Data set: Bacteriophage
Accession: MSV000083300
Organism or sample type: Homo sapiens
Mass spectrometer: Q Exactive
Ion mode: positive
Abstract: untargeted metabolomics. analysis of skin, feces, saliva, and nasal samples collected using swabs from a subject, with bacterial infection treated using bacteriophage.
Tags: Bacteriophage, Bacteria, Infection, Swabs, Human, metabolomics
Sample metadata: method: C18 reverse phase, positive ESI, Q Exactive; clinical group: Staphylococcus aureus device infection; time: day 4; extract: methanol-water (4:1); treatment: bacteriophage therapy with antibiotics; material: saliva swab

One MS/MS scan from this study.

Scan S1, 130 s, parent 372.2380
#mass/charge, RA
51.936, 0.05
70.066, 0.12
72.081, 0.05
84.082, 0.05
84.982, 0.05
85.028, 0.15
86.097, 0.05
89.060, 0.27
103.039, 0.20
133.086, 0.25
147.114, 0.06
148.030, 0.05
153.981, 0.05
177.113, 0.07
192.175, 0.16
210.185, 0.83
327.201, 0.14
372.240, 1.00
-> Likely formula C19H33NO6 ([M+H]+, ion C19H34NO6+). A better scan would help confirm this.
